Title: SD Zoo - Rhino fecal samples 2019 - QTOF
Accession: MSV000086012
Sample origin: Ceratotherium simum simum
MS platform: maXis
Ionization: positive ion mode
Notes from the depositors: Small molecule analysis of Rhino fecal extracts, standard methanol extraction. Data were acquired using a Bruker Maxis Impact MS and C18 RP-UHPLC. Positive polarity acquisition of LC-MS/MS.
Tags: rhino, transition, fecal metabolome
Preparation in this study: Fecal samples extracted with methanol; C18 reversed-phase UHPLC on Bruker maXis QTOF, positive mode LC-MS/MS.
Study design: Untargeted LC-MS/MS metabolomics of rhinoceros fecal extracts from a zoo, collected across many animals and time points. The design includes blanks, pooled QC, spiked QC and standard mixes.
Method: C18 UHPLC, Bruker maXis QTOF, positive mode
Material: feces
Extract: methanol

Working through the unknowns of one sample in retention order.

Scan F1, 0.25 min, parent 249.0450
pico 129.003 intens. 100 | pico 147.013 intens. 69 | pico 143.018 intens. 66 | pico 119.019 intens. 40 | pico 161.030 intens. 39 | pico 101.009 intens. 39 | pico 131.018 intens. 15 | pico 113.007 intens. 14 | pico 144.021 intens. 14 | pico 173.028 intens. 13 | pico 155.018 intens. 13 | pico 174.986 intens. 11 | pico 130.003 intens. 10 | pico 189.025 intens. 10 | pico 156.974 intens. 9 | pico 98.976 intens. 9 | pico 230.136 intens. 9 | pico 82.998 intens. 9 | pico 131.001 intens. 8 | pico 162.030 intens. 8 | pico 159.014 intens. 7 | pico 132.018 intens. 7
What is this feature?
Losses from the precursor: C2H4O2 to 189.025.

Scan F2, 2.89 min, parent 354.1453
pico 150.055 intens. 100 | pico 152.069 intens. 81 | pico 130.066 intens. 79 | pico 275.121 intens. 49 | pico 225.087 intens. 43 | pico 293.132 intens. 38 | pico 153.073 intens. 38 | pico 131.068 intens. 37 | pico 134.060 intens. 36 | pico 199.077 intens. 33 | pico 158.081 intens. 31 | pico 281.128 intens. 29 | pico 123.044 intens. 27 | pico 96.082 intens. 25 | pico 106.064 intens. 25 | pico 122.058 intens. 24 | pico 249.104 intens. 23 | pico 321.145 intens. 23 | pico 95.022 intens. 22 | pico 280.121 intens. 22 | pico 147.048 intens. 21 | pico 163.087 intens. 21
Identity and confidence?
Formula candidates: C19H20N3O4+, score 0.66. The first would be C19H19N3O4 as [M+H]+. Under C19H20N3O4+: main product ions: 293.132 C18H17N2O2+, 281.128 C17H17N2O2+, 275.121 C18H15N2O+, 249.104 C16H13N2O+, 225.087 C10H13N2O4+, 199.077 C13H11O2+, 163.087 C9H11N2O+, 158.081 C7H12NO3+, 152.069 C3H10N3O4+, 150.055 C8H8NO2+, 134.060 C8H8NO+, 130.066 C9H8N+, 106.064 C7H8N+, 96.082 C6H10N+, 95.022 C4H3N2O+.

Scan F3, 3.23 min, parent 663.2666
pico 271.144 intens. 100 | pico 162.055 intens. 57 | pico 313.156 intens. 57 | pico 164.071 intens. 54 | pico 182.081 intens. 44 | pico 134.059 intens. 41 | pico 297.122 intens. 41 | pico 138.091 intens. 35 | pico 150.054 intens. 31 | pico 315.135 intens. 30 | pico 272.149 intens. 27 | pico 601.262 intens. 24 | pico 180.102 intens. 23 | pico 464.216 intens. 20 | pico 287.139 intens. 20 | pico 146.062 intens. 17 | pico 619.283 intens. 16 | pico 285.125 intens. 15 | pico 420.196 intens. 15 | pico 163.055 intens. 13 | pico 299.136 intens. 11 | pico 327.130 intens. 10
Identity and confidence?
Losses from the precursor: CO2 to 619.283.

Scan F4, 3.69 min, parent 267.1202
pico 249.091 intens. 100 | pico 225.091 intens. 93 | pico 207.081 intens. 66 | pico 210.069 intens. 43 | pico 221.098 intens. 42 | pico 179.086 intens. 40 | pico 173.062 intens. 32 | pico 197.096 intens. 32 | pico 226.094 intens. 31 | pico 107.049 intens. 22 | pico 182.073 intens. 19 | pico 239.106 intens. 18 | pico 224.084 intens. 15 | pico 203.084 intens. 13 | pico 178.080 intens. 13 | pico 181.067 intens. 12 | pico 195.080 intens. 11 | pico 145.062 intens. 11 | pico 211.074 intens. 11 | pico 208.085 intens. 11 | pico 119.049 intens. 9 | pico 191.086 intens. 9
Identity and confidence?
Probably not a sample metabolite as such: calcium adduct ion, CaC12H23N2S+. Estimated probability 0.60.

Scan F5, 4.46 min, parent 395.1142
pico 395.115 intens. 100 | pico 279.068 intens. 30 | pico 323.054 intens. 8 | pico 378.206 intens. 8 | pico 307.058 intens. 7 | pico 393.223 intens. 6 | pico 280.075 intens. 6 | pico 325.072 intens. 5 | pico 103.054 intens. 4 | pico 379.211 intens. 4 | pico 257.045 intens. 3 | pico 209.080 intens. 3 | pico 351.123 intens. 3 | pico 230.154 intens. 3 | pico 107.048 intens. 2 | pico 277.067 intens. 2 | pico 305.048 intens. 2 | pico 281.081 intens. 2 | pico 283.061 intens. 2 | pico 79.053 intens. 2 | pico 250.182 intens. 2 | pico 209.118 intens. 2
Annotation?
Best ion formula, uncertain: C22H19O7+. This scan alone may not settle the call. Estimated probability 0.67.
Peak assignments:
  79.053 C6H7+
  103.054 C8H7+
  107.048 C7H7O+
  209.080 C11H13O4+ (C11H6O3 lost)
  257.045 C14H9O5+ (C8H10O2 lost)
  279.068 C17H11O4+ (C5H8O3 lost)
  281.081 C17H13O4+ (C5H6O3 lost)
  283.061 C16H11O5+ (C6H8O2 lost)
  307.058 C18H11O5+ (C4H8O2 lost)
  323.054 C18H11O6+ (C4H8O lost)
  325.072 C18H13O6+ (C4H6O lost)
  351.123 C21H19O5+ (CO2 lost)
  395.115 precursor

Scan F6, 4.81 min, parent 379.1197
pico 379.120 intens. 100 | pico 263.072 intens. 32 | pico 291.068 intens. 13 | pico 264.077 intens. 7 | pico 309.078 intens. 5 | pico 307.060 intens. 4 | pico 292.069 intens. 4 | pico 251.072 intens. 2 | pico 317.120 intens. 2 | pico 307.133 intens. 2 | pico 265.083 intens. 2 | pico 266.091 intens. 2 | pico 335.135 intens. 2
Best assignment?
Ion C22H19O6+, likely [M+H]+ of C22H18O6; structure open. Estimated probability 0.78.
Peak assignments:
  251.072 C16H11O3+ (C6H8O3 lost)
  263.072 C17H11O3+ (C5H8O3 lost)
  291.068 C18H11O4+ (C4H8O2 lost)
  307.060 C18H11O5+ (C4H8O lost)
  307.133 C20H19O3+ (C2O3 lost)
  309.078 C18H13O5+ (C4H6O lost)
  317.120 C21H17O3+ (CH2O3 lost)
  379.120 precursor
Ranked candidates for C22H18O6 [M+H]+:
  0.15 Glabratephrinol, CC1(C)OC(=O)C2(COc3ccc4c(=O)cc(-c5ccccc5)oc4c32)C1O
  0.85 not listed

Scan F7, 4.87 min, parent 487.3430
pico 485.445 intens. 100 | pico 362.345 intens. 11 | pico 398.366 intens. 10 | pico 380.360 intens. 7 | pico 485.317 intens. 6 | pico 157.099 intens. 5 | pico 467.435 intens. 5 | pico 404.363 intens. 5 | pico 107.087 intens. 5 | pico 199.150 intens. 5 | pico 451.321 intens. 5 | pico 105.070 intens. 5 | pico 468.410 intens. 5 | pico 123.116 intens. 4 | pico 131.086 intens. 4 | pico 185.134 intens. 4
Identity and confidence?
Ion formula C30H47O5+; adduct and structure open. This scan alone may not settle the call. Some main peaks are unassigned, so the spectrum may be mixed.

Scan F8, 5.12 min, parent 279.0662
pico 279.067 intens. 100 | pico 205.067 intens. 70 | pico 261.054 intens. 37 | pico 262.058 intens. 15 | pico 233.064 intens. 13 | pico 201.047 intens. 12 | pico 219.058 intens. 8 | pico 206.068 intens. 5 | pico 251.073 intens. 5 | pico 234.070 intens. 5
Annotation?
Best ion formula, uncertain: C17H11O4+. Estimated probability 0.81.
Peak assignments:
  205.067 C15H9O+ (C2H2O3 lost)
  251.073 C16H11O3+ (CO lost)
  261.054 C17H9O3+ (H2O lost)
  279.067 precursor
